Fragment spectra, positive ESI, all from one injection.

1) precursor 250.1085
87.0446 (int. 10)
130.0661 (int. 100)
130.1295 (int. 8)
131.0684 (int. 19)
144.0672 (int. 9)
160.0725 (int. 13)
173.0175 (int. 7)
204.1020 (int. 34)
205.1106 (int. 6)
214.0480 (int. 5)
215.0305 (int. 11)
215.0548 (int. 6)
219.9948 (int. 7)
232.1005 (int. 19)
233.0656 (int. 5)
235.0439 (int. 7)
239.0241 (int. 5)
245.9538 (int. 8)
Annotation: Ion C13H16NO4+, likely [M+H]+ of C13H15NO4; structure open. RT = 2.6 min.
Peak assignments: 204.1020 C12H14NO2+ (loss of CH2O2); 130.0661 C9H8N+; 87.0446 C4H7O2+

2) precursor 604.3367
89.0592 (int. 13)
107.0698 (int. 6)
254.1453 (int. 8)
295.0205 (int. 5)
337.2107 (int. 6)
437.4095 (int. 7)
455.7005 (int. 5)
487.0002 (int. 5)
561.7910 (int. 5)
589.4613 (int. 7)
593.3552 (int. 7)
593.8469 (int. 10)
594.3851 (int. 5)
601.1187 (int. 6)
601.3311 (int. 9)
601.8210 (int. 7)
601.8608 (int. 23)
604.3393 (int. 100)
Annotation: By mass alone: 107.0698 C4H11O3+, 89.0592 C4H9O2+. No formula scored well. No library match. RT = 3.5 min

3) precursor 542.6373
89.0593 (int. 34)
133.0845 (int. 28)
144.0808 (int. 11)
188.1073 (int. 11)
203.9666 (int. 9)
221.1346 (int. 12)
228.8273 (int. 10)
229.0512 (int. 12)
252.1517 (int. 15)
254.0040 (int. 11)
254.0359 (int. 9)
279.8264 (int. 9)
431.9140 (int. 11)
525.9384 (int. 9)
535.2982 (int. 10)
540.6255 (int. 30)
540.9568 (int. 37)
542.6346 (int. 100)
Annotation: By mass alone: 144.0808 C10H10N+, 89.0593 C4H9O2+. No formula scored well. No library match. RT = 3.7 min

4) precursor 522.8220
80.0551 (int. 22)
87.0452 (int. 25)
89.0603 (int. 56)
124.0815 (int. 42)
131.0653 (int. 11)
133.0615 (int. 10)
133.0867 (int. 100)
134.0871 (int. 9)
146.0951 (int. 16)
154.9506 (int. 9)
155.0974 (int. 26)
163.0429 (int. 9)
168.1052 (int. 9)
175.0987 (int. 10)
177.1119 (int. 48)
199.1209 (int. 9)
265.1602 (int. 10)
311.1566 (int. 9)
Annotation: By mass alone: 89.0603 C4H9O2+, 87.0452 C4H7O2+. No formula scored well. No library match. RT = 3.9 min

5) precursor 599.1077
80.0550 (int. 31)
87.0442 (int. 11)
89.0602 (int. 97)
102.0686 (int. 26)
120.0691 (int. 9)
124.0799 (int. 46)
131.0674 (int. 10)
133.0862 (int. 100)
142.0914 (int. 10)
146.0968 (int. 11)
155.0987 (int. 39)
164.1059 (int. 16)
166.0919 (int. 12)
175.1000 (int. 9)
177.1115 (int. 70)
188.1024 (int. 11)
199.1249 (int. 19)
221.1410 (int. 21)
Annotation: By mass alone: 146.0968 C10H12N+, 89.0602 C4H9O2+, 87.0442 C4H7O2+. No formula scored well. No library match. RT = 4.0 min

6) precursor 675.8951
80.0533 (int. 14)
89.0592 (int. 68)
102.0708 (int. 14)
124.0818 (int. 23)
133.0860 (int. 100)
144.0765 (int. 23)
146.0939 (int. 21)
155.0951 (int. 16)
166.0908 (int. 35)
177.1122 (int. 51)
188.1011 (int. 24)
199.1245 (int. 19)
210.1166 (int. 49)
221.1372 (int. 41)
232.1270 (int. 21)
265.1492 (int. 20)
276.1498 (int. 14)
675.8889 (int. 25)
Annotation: By mass alone: 89.0592 C4H9O2+. No formula scored well. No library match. RT = 4.1 min

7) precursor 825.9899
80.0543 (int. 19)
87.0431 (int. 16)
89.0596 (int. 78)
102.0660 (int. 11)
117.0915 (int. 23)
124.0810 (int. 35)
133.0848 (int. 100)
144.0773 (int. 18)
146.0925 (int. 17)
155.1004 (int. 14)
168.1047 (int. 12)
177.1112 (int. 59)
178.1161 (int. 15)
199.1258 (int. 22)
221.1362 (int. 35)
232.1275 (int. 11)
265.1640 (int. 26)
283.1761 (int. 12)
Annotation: By mass alone: 89.0596 C4H9O2+, 87.0431 C4H7O2+. No formula scored well. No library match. RT = 4.3 min

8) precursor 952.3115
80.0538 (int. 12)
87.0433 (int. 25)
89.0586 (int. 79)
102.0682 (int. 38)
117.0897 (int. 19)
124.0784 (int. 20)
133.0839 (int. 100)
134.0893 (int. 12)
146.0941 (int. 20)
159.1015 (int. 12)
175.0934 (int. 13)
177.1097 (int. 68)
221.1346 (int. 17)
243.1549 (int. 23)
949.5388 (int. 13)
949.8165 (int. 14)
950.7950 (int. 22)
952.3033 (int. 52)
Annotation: By mass alone: 89.0586 C4H9O2+, 87.0433 C4H7O2+. No formula scored well. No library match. RT = 4.3 min

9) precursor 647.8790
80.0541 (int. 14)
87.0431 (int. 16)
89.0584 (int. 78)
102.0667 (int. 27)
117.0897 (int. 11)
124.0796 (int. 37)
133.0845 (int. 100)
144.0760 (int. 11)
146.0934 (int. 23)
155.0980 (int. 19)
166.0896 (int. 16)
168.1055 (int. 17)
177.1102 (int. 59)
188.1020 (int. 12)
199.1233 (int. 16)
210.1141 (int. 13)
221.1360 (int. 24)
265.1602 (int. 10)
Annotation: By mass alone: 144.0760 C5H10N3O2+, 87.0431 C4H7O2+. No formula scored well. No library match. RT = 4.3 min

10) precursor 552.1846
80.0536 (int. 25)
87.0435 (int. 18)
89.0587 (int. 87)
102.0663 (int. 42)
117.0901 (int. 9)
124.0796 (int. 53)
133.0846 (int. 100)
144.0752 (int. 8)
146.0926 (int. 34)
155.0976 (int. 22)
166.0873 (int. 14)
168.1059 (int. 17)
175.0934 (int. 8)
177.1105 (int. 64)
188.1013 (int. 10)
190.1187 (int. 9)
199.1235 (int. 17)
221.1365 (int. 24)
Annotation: By mass alone: 89.0587 C4H9O2+, 87.0435 C4H7O2+. No formula scored well. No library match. RT = 4.3 min

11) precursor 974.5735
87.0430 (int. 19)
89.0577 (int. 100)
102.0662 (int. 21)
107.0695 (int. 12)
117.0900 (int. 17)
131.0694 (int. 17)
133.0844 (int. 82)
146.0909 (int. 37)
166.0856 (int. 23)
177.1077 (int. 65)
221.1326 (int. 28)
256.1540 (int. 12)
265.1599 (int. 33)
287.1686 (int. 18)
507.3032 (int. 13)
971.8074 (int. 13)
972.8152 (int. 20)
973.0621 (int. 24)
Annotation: By mass alone: 107.0695 C4H11O3+, 87.0430 C4H7O2+. No formula scored well. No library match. RT = 4.3 min

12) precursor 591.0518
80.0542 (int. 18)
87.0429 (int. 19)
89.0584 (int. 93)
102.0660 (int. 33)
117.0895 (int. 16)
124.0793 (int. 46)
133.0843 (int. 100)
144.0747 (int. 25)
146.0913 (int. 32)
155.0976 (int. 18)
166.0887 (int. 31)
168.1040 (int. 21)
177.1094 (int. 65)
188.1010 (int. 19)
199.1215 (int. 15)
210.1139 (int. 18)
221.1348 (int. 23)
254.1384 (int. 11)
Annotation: By mass alone: 146.0913 C5H12N3O2+, 89.0584 C4H9O2+, 87.0429 C4H7O2+. No formula scored well. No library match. RT = 4.4 min

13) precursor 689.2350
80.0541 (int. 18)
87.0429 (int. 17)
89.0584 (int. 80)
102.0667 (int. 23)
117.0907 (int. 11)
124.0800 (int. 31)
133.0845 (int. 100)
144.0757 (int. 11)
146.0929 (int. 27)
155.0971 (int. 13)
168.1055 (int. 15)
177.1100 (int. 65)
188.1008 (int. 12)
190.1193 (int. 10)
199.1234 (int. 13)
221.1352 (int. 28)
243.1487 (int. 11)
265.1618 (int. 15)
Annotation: By mass alone: 144.0757 C5H10N3O2+, 89.0584 C4H9O2+, 87.0429 C4H7O2+. No formula scored well. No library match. RT = 4.4 min

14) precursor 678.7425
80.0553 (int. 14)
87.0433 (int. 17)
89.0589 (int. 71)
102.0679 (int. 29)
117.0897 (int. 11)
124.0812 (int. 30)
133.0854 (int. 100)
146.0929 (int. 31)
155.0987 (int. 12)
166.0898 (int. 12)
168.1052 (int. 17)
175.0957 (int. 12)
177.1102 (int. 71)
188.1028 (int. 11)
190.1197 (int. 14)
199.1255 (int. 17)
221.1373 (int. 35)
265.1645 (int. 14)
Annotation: By mass alone: 89.0589 C4H9O2+, 87.0433 C4H7O2+. No formula scored well. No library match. RT = 4.4 min

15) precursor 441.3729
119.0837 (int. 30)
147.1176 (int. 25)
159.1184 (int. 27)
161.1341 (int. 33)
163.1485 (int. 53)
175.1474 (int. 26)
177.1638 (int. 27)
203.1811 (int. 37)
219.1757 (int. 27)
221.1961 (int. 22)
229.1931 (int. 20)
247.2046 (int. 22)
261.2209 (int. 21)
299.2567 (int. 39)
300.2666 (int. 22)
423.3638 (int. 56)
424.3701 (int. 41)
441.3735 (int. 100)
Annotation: Ion formula C30H49O2+; adduct and structure open. RT = 5.3 min

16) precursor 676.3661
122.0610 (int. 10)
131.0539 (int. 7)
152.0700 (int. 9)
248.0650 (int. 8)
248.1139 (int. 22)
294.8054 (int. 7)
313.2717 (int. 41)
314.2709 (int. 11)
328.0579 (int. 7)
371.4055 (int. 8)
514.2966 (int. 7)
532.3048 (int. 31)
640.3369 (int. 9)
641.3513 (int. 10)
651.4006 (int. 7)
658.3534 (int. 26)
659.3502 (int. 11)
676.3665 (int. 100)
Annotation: Mass differences fit H2O to 658.3534. By mass alone: 122.0610 C7H8NO+. No formula scored well. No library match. RT = 5.6 min

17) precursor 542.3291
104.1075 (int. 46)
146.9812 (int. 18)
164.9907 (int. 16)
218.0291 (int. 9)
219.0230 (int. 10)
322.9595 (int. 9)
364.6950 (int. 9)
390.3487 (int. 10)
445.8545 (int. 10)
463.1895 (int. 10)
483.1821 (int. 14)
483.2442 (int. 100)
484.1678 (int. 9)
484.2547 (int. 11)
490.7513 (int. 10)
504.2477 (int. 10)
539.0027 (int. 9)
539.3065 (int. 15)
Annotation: Best ion formula, uncertain: C28H49NO7P+. This scan alone may not settle the call. RT = 5.8 min

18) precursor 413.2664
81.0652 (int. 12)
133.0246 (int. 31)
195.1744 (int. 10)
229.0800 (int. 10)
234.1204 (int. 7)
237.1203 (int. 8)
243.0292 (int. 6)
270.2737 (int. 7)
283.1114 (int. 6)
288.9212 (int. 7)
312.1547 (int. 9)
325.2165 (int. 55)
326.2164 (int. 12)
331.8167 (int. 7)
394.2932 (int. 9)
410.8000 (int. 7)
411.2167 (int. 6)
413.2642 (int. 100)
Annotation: Best ion formula, uncertain: C24H38NaO4+. RT = 7.3 min

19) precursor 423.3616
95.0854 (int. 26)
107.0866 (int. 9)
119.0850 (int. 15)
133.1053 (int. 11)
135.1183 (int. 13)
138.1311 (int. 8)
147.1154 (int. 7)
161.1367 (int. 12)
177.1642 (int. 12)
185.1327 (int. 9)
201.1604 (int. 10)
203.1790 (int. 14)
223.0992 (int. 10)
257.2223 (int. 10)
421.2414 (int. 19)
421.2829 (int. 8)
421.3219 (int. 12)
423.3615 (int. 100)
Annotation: Best ion formula, uncertain: C30H47O+. RT = 8.1 min

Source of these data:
Organism or sample type: Homo sapiens
Mass spectrometer: impact
This injection: clinical group: healthy; method: C18 reverse phase, ESI positive, Maxis Impact HD; time: day 24; extract: ethanol-water (9:1); material: feces
Data set: Malawi Legume Study
